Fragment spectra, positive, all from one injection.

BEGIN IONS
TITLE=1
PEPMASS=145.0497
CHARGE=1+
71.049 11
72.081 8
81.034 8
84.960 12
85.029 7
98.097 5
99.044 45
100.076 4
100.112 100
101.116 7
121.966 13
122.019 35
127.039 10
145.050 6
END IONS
The ion is C6H9O4+. Much of the strong signal is not assigned to this ion. Observed at 0.1 min.

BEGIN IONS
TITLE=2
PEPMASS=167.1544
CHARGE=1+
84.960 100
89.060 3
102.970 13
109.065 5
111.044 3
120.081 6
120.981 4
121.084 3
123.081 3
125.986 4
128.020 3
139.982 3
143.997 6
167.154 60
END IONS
Ion formula probably C10H19N2+. This spectrum alone may not be enough to confirm it. Much of the strong signal is not assigned to this ion. Observed at 0.1 min.

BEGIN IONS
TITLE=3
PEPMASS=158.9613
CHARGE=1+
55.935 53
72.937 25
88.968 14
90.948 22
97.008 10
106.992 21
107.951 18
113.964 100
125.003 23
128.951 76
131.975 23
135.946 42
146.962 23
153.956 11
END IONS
Reads as inorganic or metal-containing ion. Observed at 0.1 min.

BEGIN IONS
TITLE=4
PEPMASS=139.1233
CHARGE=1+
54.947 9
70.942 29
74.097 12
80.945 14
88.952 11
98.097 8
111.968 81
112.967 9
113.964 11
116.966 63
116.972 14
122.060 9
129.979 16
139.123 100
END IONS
Ion formula probably C8H15N2+. This spectrum alone may not be enough to confirm it. Much of the strong signal is not assigned to this ion. Observed at 0.1 min.

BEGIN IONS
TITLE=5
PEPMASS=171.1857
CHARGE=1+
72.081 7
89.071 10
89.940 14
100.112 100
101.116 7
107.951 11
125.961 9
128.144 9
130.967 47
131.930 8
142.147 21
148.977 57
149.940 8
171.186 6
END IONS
The ion is C10H23N2+. This scan alone may not settle the call. Observed at 0.1 min.

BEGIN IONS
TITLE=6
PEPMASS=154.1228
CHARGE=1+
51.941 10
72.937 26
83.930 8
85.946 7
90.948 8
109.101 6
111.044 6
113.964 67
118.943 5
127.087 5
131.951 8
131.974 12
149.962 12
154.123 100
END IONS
Ion formula probably C9H16NO+. This scan alone may not settle the call. Much of the strong signal is not assigned to this ion. Observed at 0.0 min.

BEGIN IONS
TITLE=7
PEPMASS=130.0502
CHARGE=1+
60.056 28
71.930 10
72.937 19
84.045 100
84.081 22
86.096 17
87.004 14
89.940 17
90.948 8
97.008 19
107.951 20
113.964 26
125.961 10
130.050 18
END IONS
Ion formula probably C5H8NO3+. Observed at 0.1 min.

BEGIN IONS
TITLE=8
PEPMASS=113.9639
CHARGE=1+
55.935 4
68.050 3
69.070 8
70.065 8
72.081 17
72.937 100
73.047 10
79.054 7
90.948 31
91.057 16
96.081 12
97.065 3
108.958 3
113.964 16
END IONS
Likely iron adduct ion: FeC2H4NO+. Observed at 0.1 min.

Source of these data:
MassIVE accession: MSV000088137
